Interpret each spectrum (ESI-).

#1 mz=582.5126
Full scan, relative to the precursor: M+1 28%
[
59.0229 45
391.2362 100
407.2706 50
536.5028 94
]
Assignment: Best ion formula, uncertain: C35H68NO5-. Much of the strong signal is not assigned to this ion. RT 802 s. Collision energy 24.

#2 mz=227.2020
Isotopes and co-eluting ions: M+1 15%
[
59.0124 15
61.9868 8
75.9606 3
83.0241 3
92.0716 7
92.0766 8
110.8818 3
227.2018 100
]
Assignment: Best ion formula, uncertain: C14H27O2-. Possibly formed in the source. RT 802 s. Collision energy 24.

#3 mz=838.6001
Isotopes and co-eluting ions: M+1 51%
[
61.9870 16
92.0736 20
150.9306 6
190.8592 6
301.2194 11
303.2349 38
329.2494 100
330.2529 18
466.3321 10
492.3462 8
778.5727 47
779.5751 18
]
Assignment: Composition C47H85NO9P-; not identified further. RT 804 s. Collision energy 24.

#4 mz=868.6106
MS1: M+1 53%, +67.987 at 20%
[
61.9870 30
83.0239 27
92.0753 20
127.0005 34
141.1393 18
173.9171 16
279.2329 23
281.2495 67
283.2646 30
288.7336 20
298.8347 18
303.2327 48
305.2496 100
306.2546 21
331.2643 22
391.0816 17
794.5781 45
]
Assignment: Best ion formula, uncertain: C48H87NO10P-. Confidence 0.85. RT 804 s. Collision energy 24.
Peaks: 391.0816 = C15H20O10P-; 331.2643 = C22H35O2-; 305.2496 = C20H33O2-; 303.2327 = C20H31O2-; 283.2646 = C18H35O2-; 281.2495 = C18H33O2-; 279.2329 = C18H31O2-

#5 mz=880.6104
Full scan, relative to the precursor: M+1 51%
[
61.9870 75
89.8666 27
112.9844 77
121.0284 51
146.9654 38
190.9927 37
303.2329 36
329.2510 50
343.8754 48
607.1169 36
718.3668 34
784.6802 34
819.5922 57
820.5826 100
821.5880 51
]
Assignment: Best ion formula, uncertain: C49H87NO10P-. RT 806 s. Collision energy 24.

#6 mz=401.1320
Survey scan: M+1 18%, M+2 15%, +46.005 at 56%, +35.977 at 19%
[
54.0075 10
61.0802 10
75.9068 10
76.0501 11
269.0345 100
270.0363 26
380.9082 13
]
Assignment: Candidate ion formulas, none certain: C17H26N2O5PS- (48% of fragment height). Top candidate: [M-H]- of C17H27N2O5PS. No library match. RT 807 s. Collision energy 24.

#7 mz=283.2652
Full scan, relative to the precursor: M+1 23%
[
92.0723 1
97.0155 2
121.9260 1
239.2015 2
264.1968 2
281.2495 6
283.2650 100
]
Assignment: Composition C18H35O2-; not identified further. Possibly formed in the source. RT 810 s. Collision energy 24.

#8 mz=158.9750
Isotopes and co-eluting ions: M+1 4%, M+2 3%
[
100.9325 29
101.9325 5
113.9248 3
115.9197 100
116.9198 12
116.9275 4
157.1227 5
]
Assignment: Reads as inorganic or metal-containing ion. Confidence 0.80. RT 812 s. Collision energy 24.

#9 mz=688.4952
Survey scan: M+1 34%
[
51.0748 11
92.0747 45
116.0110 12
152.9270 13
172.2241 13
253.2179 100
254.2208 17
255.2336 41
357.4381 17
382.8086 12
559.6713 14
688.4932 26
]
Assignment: Ion C37H71NO8P-, likely [M-H]- of C37H72NO8P; structure open. Likely class: Glycerophospholipids. Confidence 0.93. RT 812 s. Collision energy 24.
Peaks: 688.4932 = C37H71NO8P- precursor; 255.2336 = C16H31O2-; 253.2179 = C16H29O2-

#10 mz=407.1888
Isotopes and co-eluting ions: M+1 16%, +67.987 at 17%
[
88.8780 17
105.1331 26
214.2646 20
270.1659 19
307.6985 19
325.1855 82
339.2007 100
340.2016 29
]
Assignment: Best ion formula, uncertain: C20H32NaO5S-. Another ion of the same compound would help confirm this. Confidence 0.63. RT 812 s. Collision energy 24.
Peaks: 339.2007 = C19H31O3S- loss of CHNaO2; 325.1855 = C18H29O3S- loss of C2H3NaO2

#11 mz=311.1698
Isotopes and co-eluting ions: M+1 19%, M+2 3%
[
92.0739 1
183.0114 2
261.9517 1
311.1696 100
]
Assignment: Composition C17H27O3S-; not identified further. A better scan would help confirm this. RT 813 s. Collision energy 24.

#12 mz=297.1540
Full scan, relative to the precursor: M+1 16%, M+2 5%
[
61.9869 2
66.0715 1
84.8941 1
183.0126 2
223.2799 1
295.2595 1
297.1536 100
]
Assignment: Composition C16H25O3S-; not identified further. A better scan would help confirm this. RT 813 s. Collision energy 24.

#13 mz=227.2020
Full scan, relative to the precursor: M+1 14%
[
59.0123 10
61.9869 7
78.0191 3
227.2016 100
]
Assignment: Composition C14H27O2-; not identified further. Possibly formed in the source. RT 814 s. Collision energy 24.

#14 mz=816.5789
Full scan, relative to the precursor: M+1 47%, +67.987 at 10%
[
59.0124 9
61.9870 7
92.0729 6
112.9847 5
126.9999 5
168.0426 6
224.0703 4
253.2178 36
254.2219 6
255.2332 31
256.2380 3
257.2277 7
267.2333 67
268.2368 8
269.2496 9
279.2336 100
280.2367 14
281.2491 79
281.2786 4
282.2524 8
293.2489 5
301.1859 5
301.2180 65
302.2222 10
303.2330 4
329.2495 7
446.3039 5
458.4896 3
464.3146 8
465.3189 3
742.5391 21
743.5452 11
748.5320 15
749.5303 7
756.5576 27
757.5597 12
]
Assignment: Best ion formula, uncertain: C44H83NO10P-. RT 814 s. Collision energy 24.
Peaks: 756.5576 = C42H79NO8P- loss of C2H4O2; 748.5320 = C43H75NO7P- loss of CH8O3; 742.5391 = C41H77NO8P- loss of C3H6O2; 464.3146 = C23H47NO6P-; 446.3039 = C23H45NO5P-; 329.2495 = C22H33O2-; 303.2330 = C20H31O2-; 301.2180 = C20H29O2-; 293.2489 = C19H33O2-; 281.2491 = C18H33O2-; 279.2336 = C18H31O2-; 269.2496 = C17H33O2-; 267.2333 = C17H31O2-; 257.2277 = C19H29-; 255.2332 = C16H31O2-; 253.2178 = C16H29O2-; 224.0703 = C7H15NO5P-; 168.0426 = C4H11NO4P-

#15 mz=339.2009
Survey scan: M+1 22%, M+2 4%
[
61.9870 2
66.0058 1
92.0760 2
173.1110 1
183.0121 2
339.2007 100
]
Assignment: Best ion formula, uncertain: C19H31O3S-. A better scan would help confirm this. RT 815 s. Collision energy 24.

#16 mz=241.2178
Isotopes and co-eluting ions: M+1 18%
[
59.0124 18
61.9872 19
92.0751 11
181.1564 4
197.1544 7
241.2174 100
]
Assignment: Composition C15H29O2-; not identified further. Possibly formed in the source. RT 818 s. Collision energy 24.

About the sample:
Source: Homo sapiens
Acquired on: Thermo Q Exactive Orbitrap
Preparation in this study: Cells extracted with cold methanol (2e6 cells/mL), 30 min at -20C, clarified by centrifugation. Reversed-phase UPLC HSS T3, Q Exactive Orbitrap, top10 DDA, positive and negative modes; LipidSearch.
Sample: material: cultured cells; genotype: IFITM3 overexpression; strain: THP1; chromatography: Reversed phase; ACQUITY UPLC HSS T3 (150 x 2.1mm,1.8um); group: THP1 Oe-IFITM3
Data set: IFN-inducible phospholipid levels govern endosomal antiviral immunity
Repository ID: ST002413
